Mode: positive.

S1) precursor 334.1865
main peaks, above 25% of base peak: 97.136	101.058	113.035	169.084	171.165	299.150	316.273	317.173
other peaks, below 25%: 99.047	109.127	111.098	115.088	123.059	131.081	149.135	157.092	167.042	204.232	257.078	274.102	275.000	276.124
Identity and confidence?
Mass differences fit H2O + NH3 to 299.150. Low-mass fragments fit 131.081 C5H11N2O2+, 115.088 C5H11N2O+. No confident formula. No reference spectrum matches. Eluted at 666 s.

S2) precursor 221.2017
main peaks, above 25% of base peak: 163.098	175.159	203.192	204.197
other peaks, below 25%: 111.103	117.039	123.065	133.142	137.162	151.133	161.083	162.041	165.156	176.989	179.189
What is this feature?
Mass differences fit H2O to 203.192, C2H6O to 175.159. No confident formula. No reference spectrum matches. Eluted at 1067 s.

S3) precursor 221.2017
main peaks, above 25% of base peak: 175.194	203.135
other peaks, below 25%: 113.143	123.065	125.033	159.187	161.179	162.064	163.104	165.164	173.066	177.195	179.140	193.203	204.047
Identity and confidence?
Mass differences fit C2H4O2 to 161.179. Low-mass fragments fit 159.187 C9H23N2+. No confident formula. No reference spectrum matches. Eluted at 1020 s.

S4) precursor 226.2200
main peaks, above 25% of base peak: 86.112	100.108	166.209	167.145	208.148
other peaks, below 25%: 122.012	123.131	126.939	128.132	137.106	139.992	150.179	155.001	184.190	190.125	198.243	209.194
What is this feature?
Mass differences fit NH3 to 209.194. Low-mass fragments fit 167.145 C11H19O+. No confident formula. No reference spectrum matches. Eluted at 494 s.

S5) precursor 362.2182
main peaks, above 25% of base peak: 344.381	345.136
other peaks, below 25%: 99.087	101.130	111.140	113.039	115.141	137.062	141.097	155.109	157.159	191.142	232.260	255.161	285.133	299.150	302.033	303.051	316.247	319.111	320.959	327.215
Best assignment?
Composition C17H32NO7+; not identified further. This scan alone may not settle the call. Much of the strong signal is not assigned to this ion. Eluted at 241 s.

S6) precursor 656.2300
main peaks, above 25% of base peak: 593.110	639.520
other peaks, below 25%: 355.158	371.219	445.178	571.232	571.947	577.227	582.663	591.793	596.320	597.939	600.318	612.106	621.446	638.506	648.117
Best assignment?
Likely siloxane background ion. This scan alone may not settle the call. Eluted at 851 s.

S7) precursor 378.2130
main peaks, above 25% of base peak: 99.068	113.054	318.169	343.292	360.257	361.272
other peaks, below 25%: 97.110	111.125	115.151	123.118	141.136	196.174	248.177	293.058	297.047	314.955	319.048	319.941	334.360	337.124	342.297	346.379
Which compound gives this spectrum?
Low-mass fragments fit 123.118 C9H15+. No confident formula. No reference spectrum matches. Eluted at 403 s.

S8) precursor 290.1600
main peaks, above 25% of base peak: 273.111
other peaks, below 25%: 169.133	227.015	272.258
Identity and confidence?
Composition C13H24NO6+; not identified further. This scan alone may not settle the call. Much of the strong signal is not assigned to this ion. Eluted at 289 s.

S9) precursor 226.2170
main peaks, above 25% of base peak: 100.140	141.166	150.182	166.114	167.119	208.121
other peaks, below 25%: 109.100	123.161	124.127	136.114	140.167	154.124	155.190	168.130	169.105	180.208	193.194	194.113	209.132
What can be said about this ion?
Low-mass fragments fit 154.124 C9H16NO+. No confident formula. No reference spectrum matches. Eluted at 541 s.

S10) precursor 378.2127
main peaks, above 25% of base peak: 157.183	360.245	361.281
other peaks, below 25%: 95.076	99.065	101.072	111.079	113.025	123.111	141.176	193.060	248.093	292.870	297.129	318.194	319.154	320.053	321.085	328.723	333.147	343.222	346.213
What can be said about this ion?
Mass differences fit C2H4O2 to 318.194. Low-mass fragments fit 113.025 C5H5O3+, 101.072 C4H9N2O+. No confident formula. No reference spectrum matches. Eluted at 151 s.

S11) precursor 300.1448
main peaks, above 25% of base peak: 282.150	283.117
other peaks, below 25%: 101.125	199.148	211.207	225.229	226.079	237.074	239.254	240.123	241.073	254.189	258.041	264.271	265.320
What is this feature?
Mass differences fit NH3 to 283.117, C3H9N to 241.073, C2H4O2 to 240.123. No confident formula. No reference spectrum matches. Eluted at 345 s.

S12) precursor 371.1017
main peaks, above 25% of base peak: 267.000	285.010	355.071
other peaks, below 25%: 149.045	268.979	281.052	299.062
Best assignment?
Likely siloxane background ion. This scan alone may not settle the call. Eluted at 611 s.

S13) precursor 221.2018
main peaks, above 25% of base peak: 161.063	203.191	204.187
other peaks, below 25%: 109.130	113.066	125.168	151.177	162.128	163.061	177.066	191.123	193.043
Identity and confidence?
Mass differences fit H2O to 203.191. Low-mass fragments fit 162.128 C11H16N+. No confident formula. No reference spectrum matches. Eluted at 1096 s.

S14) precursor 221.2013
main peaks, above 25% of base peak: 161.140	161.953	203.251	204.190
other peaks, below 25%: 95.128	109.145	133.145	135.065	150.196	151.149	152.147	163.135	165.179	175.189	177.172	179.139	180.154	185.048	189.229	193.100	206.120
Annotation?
Low-mass fragments fit 151.149 C11H19+. No confident formula. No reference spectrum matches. Eluted at 1479 s.

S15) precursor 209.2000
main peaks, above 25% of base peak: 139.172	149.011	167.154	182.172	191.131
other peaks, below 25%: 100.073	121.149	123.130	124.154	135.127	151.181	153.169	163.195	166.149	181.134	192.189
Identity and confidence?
Mass differences fit C3H6 to 167.154, CH2O2 to 163.195. No confident formula. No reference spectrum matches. Eluted at 346 s.

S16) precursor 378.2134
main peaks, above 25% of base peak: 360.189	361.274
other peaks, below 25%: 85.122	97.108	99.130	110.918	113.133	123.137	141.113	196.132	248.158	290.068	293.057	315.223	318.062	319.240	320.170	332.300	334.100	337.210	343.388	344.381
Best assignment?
Low-mass fragments fit 113.133 C8H17+. No confident formula. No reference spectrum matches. Eluted at 628 s.

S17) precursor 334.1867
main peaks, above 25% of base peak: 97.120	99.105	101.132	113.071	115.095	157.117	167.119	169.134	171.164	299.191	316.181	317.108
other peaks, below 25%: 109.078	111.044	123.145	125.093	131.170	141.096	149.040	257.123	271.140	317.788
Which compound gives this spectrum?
Low-mass fragments fit 109.078 C6H9N2+, 101.132 C7H17+. No confident formula. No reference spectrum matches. Eluted at 353 s.

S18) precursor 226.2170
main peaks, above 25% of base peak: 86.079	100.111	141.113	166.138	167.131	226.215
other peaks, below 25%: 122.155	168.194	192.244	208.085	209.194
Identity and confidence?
Tentative composition C14H28NO+. Eluted at 1021 s.

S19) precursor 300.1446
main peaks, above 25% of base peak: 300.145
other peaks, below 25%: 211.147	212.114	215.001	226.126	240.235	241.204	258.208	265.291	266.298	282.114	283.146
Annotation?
Ranked ion formulas (unconfirmed): C14H23ClN3O2+ 0.11. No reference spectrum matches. Eluted at 505 s.

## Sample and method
Mass spectrometer: LTQ Velos ETD
Method: lipidomics LC-MS/MS positive mode
Run type: blank
Data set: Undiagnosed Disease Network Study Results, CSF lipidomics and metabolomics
